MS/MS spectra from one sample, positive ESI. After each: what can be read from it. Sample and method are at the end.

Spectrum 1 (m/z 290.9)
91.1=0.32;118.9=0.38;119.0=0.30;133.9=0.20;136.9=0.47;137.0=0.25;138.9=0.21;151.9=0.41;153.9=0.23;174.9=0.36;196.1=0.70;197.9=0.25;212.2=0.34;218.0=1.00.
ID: Reads as inorganic or metal-containing ion. Confidence 0.80. It comes off at 30.9 min.

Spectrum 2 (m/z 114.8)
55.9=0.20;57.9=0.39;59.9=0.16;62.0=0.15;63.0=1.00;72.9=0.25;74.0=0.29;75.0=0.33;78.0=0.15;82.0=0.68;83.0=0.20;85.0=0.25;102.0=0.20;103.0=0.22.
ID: Reads as inorganic or metal-containing ion. Confidence 0.80. It comes off at 30.9 min.

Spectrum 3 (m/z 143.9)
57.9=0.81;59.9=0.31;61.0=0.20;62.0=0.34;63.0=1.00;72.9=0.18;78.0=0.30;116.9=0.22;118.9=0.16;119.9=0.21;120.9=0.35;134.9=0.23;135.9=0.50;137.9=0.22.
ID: Reads as inorganic or metal-containing ion. Confidence 0.80. It comes off at 30.9 min.

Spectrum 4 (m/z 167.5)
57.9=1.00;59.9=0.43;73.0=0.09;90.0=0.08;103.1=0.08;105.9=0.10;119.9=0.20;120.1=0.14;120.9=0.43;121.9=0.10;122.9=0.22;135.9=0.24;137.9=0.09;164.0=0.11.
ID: Reads as inorganic or metal-containing ion. Confidence 0.80. It comes off at 30.9 min.

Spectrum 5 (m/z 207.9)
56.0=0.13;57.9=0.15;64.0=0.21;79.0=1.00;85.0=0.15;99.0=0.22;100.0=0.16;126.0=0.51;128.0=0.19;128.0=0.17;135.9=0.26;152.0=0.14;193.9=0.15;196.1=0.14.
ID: Reads as inorganic or metal-containing ion. Confidence 0.80. It comes off at 30.9 min.

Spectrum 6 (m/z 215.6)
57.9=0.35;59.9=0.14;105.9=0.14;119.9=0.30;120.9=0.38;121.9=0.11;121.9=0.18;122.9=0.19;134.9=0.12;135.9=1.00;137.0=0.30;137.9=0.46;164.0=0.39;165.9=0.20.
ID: Reads as inorganic or metal-containing ion. Confidence 0.80. It comes off at 30.9 min.

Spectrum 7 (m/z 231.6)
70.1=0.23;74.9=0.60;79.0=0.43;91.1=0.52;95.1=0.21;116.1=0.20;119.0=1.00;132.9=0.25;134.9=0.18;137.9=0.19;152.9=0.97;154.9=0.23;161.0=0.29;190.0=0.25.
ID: Reads as inorganic or metal-containing ion. A better scan would help confirm this. Confidence 0.78. It comes off at 30.9 min.

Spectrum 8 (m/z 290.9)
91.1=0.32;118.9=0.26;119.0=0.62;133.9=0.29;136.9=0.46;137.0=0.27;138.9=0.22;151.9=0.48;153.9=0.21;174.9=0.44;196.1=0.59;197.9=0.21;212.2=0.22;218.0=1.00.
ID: Reads as inorganic or metal-containing ion. Confidence 0.80. It comes off at 30.9 min.

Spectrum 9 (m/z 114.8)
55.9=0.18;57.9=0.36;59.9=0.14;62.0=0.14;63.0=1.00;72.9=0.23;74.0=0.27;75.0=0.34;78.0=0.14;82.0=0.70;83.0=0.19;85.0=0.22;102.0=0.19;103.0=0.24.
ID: Reads as inorganic or metal-containing ion. Confidence 0.80. It comes off at 30.9 min.

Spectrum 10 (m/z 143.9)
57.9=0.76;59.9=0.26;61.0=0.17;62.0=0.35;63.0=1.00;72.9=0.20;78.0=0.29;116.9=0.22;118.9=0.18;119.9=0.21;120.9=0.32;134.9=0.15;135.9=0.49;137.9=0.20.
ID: Reads as inorganic or metal-containing ion. Confidence 0.80. It comes off at 30.9 min.

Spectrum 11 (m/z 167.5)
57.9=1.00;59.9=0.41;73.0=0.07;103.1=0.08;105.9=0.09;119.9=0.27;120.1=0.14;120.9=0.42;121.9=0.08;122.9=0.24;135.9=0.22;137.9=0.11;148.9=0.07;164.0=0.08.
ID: Reads as inorganic or metal-containing ion. Confidence 0.80. It comes off at 30.9 min.

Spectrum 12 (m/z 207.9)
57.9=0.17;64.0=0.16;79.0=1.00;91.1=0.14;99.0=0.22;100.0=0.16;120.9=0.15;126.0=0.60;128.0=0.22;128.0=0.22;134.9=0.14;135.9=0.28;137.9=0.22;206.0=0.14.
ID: Reads as inorganic or metal-containing ion. Confidence 0.80. It comes off at 30.9 min.

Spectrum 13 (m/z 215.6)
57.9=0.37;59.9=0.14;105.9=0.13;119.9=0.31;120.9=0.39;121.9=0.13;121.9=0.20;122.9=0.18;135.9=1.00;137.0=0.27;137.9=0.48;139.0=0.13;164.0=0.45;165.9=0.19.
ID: Reads as inorganic or metal-containing ion. Confidence 0.80. It comes off at 30.9 min.

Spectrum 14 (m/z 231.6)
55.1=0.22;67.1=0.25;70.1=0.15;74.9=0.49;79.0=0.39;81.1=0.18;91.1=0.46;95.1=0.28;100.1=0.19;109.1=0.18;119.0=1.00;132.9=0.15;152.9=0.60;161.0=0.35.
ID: Reads as inorganic or metal-containing ion. A better scan would help confirm this. Confidence 0.78. It comes off at 30.9 min.

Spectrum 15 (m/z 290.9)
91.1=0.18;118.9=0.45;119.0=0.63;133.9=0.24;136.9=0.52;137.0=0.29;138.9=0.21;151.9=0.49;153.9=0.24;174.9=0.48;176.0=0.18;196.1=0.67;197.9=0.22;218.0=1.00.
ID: Reads as inorganic or metal-containing ion. Confidence 0.80. It comes off at 30.9 min.

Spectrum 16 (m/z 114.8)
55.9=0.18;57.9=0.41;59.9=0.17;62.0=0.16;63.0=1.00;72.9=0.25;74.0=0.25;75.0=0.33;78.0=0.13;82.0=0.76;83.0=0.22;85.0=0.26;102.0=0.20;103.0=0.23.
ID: Reads as inorganic or metal-containing ion. Confidence 0.80. It comes off at 30.9 min.

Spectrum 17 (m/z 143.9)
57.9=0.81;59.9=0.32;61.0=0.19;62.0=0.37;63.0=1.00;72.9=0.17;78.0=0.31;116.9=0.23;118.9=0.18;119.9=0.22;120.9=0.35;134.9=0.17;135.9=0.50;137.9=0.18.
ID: Reads as inorganic or metal-containing ion. Confidence 0.80. It comes off at 30.9 min.

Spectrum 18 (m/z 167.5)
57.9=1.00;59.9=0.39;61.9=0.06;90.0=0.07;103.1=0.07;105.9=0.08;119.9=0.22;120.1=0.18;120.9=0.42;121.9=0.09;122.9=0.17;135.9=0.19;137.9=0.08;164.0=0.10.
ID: Reads as inorganic or metal-containing ion. Confidence 0.80. It comes off at 30.9 min.

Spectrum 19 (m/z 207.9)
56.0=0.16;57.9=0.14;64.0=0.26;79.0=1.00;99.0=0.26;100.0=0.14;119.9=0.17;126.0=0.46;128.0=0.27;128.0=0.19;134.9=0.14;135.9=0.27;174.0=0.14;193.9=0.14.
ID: Reads as inorganic or metal-containing ion. Confidence 0.80. It comes off at 30.9 min.

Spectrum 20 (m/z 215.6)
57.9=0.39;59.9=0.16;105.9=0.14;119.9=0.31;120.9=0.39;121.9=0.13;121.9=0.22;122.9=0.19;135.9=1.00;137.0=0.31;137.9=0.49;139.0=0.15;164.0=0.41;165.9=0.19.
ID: Reads as inorganic or metal-containing ion. Confidence 0.80. It comes off at 30.9 min.

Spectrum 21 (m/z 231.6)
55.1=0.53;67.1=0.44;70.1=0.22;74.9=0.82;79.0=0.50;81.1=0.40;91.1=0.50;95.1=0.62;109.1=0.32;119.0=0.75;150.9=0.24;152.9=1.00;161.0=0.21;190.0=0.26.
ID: Reads as inorganic or metal-containing ion. A better scan would help confirm this. Confidence 0.78. It comes off at 30.9 min.

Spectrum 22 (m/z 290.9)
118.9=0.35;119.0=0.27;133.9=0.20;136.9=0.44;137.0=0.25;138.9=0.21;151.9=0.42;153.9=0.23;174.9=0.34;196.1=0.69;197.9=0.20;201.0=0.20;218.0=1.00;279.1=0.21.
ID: Reads as inorganic or metal-containing ion. Confidence 0.80. It comes off at 30.9 min.

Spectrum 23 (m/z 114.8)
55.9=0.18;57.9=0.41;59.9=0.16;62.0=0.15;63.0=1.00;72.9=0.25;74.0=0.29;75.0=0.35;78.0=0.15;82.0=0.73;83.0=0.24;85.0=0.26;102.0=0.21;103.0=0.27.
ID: Reads as inorganic or metal-containing ion. Confidence 0.80. It comes off at 30.9 min.

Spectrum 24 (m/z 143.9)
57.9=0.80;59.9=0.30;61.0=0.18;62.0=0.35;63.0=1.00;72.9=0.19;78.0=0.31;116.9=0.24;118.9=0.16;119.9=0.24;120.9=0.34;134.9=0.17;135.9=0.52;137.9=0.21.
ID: Reads as inorganic or metal-containing ion. Confidence 0.80. It comes off at 30.9 min.

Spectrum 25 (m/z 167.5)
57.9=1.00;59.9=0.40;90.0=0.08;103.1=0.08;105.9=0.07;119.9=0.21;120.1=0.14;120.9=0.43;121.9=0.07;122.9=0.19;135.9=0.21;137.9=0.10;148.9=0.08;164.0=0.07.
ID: Reads as inorganic or metal-containing ion. Confidence 0.80. It comes off at 30.9 min.

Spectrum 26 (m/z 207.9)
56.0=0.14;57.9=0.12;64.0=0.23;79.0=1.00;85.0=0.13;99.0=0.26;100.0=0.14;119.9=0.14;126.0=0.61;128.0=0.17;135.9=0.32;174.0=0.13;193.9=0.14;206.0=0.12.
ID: Reads as inorganic or metal-containing ion. Confidence 0.80. It comes off at 30.9 min.

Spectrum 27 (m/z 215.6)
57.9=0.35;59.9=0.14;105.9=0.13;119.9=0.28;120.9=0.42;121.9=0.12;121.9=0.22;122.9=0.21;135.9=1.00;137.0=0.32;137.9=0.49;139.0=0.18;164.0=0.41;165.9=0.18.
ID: Reads as inorganic or metal-containing ion. Confidence 0.80. It comes off at 31.0 min.

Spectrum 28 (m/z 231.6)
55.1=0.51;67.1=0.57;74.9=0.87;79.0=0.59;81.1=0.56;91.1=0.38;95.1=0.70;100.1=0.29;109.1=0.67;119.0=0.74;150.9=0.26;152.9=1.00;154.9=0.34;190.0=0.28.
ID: Reads as inorganic or metal-containing ion. A better scan would help confirm this. Confidence 0.78. It comes off at 31.0 min.

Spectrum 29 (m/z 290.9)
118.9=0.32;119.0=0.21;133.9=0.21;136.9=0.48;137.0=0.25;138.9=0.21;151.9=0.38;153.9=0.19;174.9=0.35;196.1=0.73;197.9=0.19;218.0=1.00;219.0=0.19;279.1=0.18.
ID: Reads as inorganic or metal-containing ion. Confidence 0.80. It comes off at 31.0 min.

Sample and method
Source: Brachypodium distachyon
Mass spectrometer: TripleTOF 6600
Preparation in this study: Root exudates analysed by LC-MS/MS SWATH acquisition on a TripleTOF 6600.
Method: LC-MS/MS SWATH, TripleTOF 6600
Material: root exudate
Title: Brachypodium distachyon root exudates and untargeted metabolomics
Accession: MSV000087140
